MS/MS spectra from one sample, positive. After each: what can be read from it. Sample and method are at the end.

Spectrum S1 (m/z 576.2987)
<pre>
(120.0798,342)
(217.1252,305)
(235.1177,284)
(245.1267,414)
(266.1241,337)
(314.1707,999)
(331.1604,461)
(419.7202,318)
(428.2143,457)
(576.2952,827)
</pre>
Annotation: Fragments with one fitting formula: 120.0798 C8H10N+. Observed at 2.0 min.

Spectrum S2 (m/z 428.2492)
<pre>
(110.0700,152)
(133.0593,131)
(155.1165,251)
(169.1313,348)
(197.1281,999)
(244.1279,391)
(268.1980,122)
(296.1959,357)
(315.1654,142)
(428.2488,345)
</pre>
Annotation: Likely formula C19H33N5O6 ([M+H]+, ion C19H34N5O6+). Observed at 2.0 min.
Fragment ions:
110.0700: C5H8N3+
133.0593: C4H9N2O3+
155.1165: C8H15N2O+
197.1281: C10H17N2O2+
244.1279: C10H18N3O4+
296.1959: C15H26N3O3+
315.1654: C13H23N4O5+
428.2488: precursor

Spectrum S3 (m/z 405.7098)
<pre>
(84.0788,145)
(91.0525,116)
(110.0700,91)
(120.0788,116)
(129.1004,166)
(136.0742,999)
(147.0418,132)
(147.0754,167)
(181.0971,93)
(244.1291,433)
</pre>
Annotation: Fragments with one fitting formula: 147.0754 C5H11N2O3+, 110.0700 C5H8N3+. Observed at 2.0 min.

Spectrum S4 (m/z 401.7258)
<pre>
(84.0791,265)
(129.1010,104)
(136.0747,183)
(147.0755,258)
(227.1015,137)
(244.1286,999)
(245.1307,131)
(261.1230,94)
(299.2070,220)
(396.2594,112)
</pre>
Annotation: Fragments with one fitting formula: 147.0755 C5H11N2O3+. Observed at 2.0 min.

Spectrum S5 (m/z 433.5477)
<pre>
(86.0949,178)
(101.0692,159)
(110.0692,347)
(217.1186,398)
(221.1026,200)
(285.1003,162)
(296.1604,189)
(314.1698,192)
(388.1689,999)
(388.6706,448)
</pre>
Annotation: Unassigned. Observed at 2.0 min.

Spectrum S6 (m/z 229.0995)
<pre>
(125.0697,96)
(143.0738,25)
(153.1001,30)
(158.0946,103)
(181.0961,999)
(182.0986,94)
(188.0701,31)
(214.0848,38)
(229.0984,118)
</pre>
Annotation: Tentatively cyclo(methionylpropyl), CSCCC1NC(=O)C2CCCN2C1=O or a related isomer (C10H16N2O2S, [M+H]+). Class: Carboxylic acids and derivatives. Observed at 2.0 min.
Ranked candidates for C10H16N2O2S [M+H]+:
cyclo(methionylpropyl), CSCCC1NC(=O)C2CCCN2C1=O 0.64
none of these 0.36
Fragment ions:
125.0697: C6H9N2O+
181.0961: C9H13N2O2+ loss of CH4S
229.0984: precursor

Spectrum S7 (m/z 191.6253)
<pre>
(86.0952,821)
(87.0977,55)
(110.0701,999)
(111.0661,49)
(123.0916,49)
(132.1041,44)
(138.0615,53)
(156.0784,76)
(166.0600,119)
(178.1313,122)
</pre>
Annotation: Unassigned. Observed at 2.0 min.

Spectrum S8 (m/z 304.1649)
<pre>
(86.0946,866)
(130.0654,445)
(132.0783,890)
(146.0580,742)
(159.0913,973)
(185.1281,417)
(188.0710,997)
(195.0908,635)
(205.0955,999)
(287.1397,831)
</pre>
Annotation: Composition C16H22N3O3+; not identified further. This scan alone may not settle the call. Observed at 2.0 min.

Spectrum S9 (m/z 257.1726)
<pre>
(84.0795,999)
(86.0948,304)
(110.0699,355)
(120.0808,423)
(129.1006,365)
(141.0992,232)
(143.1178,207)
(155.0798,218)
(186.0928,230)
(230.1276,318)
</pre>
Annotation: Fragments with one fitting formula: 120.0808 C8H10N+, 110.0699 C5H8N3+, 84.0795 C5H10N+. Observed at 2.1 min.

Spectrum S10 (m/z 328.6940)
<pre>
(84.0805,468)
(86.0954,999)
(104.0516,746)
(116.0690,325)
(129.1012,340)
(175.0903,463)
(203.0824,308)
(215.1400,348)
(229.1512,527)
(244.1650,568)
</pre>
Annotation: Fragments with one fitting formula: 116.0690 C5H10NO2+, 86.0954 C5H12N+, 84.0805 C5H10N+. Observed at 2.1 min.

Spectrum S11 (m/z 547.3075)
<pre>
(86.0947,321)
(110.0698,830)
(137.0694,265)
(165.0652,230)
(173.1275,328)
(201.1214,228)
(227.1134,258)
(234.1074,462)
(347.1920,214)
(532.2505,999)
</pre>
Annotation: Likely formula C23H42N6O9 ([M+H]+, ion C23H43N6O9+). Observed at 2.1 min.
Fragment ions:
110.0698: C5H8N3+
137.0694: C7H9N2O+
165.0652: C8H9N2O2+
173.1275: C8H17N2O2+
201.1214: C9H17N2O3+
227.1134: C9H15N4O3+
234.1074: C8H16N3O5+

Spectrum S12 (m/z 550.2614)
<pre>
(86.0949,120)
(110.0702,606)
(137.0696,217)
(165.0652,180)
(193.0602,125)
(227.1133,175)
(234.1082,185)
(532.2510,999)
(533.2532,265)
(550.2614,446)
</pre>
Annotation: Losses from the precursor: H2O to 532.2510. Fragments with one fitting formula: 110.0702 C5H8N3+. Formula candidates: C27H35F3N5O4+, score 0.11. Observed at 2.1 min.

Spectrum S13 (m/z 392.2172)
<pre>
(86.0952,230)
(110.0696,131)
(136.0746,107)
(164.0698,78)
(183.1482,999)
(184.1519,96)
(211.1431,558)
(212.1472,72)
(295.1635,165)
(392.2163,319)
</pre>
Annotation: Tentatively Pro-Leu-Tyr, CC(C)CC(NC(=O)C1CCCN1)C(=O)NC(Cc1ccc(O)cc1)C(=O)O or a related isomer (C20H29N3O5, [M+H]+). Observed at 2.1 min.
Ranked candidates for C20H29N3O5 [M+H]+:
Pro-Leu-Tyr, CC(C)CC(NC(=O)C1CCCN1)C(=O)NC(Cc1ccc(O)cc1)C(=O)O 0.14
Pro-Ile-Tyr, CCC(C)C(NC(=O)C1CCCN1)C(=O)NC(Cc1ccc(O)cc1)C(=O)O 0.07
none of these 0.79
Fragment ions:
86.0952: C5H12N+
110.0696: C5H8N3+
136.0746: C8H10NO+
164.0698: C9H10NO2+
183.1482: C10H19N2O+
211.1431: C11H19N2O2+
295.1635: C15H23N2O4+ loss of C5H7NO
392.2163: precursor

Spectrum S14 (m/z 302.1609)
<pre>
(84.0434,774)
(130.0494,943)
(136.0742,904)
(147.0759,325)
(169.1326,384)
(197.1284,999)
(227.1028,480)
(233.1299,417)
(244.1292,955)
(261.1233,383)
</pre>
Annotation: Fragments with one fitting formula: 130.0494 C5H8NO3+, 84.0434 C4H6NO+. Observed at 2.2 min.

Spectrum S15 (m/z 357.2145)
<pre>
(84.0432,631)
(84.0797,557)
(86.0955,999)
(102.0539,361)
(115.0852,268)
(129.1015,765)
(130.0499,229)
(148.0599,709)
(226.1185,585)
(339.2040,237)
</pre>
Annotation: Likely formula C16H28N4O5 ([M+H]+, ion C16H29N4O5+). Observed at 2.2 min.
Fragment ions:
84.0432: C4H6NO+
84.0797: C5H10N+
86.0955: C5H12N+
102.0539: C4H8NO2+
115.0852: C5H11N2O+
129.1015: C6H13N2O+
130.0499: C5H8NO3+
148.0599: C5H10NO4+

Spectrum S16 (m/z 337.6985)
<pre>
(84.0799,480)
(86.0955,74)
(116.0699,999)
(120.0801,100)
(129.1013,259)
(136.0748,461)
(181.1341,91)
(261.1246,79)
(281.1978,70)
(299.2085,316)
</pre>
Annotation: Fragments with one fitting formula: 120.0801 C8H10N+, 116.0699 C5H10NO2+, 86.0955 C5H12N+, 84.0799 C5H10N+. Observed at 2.2 min.

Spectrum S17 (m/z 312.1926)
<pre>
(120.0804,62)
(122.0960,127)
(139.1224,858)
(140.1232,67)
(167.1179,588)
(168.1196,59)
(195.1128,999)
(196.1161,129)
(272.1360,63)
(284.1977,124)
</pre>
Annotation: Losses from the precursor: CO to 284.1977. Fragments with one fitting formula: 139.1224 C8H15N2+, 122.0960 C8H12N+, 120.0804 C8H10N+. Observed at 2.2 min.

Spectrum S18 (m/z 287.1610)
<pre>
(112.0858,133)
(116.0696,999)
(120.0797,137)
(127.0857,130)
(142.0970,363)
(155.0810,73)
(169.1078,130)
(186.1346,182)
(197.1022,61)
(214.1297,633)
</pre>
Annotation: Fragments with one fitting formula: 120.0797 C8H10N+, 116.0696 C5H10NO2+, 112.0858 C5H10N3+. Observed at 2.2 min.

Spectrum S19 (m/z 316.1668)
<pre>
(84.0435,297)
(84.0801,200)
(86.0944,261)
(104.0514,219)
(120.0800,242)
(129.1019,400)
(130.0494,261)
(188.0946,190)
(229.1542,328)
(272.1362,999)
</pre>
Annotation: Fragments with one fitting formula: 130.0494 C5H8NO3+, 129.1019 C6H13N2O+, 120.0800 C8H10N+, 84.0801 C5H10N+, 84.0435 C4H6NO+. Observed at 2.3 min.

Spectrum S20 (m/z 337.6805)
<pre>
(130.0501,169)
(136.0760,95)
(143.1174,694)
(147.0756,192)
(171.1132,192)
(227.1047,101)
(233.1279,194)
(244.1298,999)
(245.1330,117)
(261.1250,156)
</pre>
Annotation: Unassigned. Observed at 2.3 min.

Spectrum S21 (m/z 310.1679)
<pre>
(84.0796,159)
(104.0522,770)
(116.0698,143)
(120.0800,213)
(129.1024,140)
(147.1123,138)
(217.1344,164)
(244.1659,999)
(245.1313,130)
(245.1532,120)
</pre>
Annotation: Fragments with one fitting formula: 129.1024 C6H13N2O+, 120.0800 C8H10N+, 116.0698 C5H10NO2+, 84.0796 C5H10N+. Formula candidates: C13H28NO5S+, score 0.20. Observed at 2.3 min.

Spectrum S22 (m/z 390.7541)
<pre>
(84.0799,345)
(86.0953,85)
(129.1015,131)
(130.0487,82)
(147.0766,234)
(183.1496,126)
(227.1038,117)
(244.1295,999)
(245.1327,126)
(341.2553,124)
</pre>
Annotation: Fragments with one fitting formula: 130.0487 C5H8NO3+, 86.0953 C5H12N+, 84.0799 C5H10N+. Observed at 2.3 min.

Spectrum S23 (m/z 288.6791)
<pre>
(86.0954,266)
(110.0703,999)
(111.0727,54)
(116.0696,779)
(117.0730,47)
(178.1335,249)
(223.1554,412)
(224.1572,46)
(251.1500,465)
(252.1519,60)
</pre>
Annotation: Fragments with one fitting formula: 86.0954 C5H12N+. Observed at 2.4 min.

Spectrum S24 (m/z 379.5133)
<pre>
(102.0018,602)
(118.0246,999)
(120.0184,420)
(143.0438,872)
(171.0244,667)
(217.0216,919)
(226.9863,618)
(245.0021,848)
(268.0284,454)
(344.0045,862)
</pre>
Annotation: Fragments with one fitting formula: 143.0438 C5H7N2O3+. Observed at 2.6 min.

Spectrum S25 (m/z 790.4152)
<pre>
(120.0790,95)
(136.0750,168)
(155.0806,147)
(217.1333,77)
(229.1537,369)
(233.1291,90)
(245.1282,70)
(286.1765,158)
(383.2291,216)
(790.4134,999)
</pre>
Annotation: [M+H]+ of C41H55N7O9; probably CCC(C)C(NC(=O)C1CCCN1C(=O)CNC(=O)C1CCCN1C(=O)C(Cc1ccccc1)NC(=O)C1CCCN1C(=O)C(N)Cc1ccc(O)cc1)C(=O)O or a near isomer. Observed at 2.7 min.
Ranked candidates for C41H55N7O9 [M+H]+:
CCC(C)C(NC(=O)C1CCCN1C(=O)CNC(=O)C1CCCN1C(=O)C(Cc1ccccc1)NC(=O)C1CCCN1C(=O)C(N)Cc1ccc(O)cc1)C(=O)O 0.71
none of these 0.29
Fragment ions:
136.0750: C8H10NO+
155.0806: C7H11N2O2+
217.1333: C13H17N2O+
229.1537: C11H21N2O3+
245.1282: C14H17N2O2+
286.1765: C14H20N7+
790.4134: precursor

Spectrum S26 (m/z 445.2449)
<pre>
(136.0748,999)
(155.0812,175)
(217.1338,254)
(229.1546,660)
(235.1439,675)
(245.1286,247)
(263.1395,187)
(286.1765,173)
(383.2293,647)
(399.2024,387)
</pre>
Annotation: Losses from the precursor: C2H6O to 399.2024. Observed at 2.7 min.

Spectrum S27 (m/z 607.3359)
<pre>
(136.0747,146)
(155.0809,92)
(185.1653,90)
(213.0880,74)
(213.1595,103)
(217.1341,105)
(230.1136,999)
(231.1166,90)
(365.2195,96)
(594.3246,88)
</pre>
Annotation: No confident match or formula. Observed at 2.8 min.

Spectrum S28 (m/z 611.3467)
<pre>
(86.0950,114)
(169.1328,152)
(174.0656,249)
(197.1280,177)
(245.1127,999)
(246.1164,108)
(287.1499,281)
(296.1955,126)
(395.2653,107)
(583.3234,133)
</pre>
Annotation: Fragments with one fitting formula: 169.1328 C9H17N2O+, 86.0950 C5H12N+. Observed at 2.8 min.

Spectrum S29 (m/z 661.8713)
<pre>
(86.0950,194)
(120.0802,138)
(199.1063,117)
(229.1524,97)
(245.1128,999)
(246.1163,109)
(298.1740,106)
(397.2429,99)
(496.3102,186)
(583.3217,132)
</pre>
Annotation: Fragments with one fitting formula: 120.0802 C8H10N+, 86.0950 C5H12N+. Observed at 2.8 min.

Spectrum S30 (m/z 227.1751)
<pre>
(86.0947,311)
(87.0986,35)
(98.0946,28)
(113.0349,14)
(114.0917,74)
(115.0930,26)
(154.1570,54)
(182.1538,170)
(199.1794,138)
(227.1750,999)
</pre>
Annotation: Composition C12H23N2O2+; not identified further. This scan alone may not settle the call. Observed at 2.8 min.

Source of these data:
Sample origin: Escherichia coli
Acquired on: maXis 4G
Preparation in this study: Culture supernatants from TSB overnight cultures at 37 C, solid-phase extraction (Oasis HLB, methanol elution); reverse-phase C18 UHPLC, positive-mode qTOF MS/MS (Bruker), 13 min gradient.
Medium: tryptic soy broth
Extract: solid-phase extraction, methanol eluate
Material: culture supernatant
Project: AMG Bloom Attack
